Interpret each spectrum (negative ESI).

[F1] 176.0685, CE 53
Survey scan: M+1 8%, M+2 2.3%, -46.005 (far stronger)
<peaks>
(88.0410;100) [C3H6NO2- (loss of C2H4N2O2)]
(91.9943;2)
(130.0633;6) [C4H8N3O2- (loss of CH2O2)]
</peaks>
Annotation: Best ion formula, uncertain: C5H10N3O4-. Confidence 0.81. tR 676 s.

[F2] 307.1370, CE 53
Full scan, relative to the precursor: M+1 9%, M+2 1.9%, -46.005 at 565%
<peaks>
(80.8824;1)
(88.0411;100) [C3H6NO2-]
(91.9916;2)
(111.9969;1)
(130.0634;8)
</peaks>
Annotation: Best ion formula, uncertain: C9H19N6O6-. Another ion of the same compound would help confirm this. Confidence 0.79. tR 676 s.

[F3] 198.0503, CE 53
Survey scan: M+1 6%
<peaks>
(62.0422;5)
(85.0148;7)
(88.0411;100) [C3H6NO2- (loss of C2H3N2NaO2)]
(91.9923;8)
(128.0278;6)
(191.0306;6)
</peaks>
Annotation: Best ion formula, uncertain: C5H9N3NaO4-. Another ion of the same compound would help confirm this. Confidence 0.73. tR 676 s.

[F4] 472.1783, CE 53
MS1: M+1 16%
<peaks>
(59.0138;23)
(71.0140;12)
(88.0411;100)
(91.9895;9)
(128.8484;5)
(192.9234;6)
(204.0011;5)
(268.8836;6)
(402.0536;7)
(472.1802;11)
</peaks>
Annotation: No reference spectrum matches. No formula scored well. Fragments with one fitting formula: 71.0140 C3H3O2-, 59.0138 C2H3O2-. tR 679 s.

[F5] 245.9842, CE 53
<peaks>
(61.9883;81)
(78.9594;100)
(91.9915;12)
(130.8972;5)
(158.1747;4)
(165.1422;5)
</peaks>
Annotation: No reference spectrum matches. Candidate ion formulas, none certain: C4H9NO7PS- 0.20. The spectrum may be mixed. tR 683 s.

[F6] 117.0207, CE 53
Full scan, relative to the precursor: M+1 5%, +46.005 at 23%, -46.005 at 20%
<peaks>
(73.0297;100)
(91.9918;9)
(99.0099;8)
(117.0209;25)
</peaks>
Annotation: Best ion formula, uncertain: C5HN4-. Another ion of the same compound would help confirm this. tR 685 s.

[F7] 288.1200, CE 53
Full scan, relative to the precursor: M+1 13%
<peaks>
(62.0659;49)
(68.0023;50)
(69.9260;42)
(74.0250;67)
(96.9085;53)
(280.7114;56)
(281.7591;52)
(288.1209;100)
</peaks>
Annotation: Best ion formula, uncertain: C11H18N3O6-. A better scan would help confirm this. Some main peaks are unassigned, so the spectrum may be mixed. tR 686 s.

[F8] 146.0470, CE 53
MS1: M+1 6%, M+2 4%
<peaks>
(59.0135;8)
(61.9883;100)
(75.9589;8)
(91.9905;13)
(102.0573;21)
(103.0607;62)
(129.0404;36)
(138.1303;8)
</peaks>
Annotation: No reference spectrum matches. No formula scored well. Precursor loses CO2 to 102.0573. Fragments with one fitting formula: 59.0135 C2H3O2-. tR 688 s.

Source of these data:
Acquired on: Thermo Q Exactive Orbitrap
Preparation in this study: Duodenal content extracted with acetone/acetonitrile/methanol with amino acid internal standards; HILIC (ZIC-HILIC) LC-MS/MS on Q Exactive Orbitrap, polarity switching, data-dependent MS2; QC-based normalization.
Run details: run type: pooled QC; treatment group: Quality Control; sample source: Quality Control; chromatography: HILIC; Merck SeQuant ZIC-HILIC (150 x 2.1 mm, 5 µm); material: Duodenum
Title: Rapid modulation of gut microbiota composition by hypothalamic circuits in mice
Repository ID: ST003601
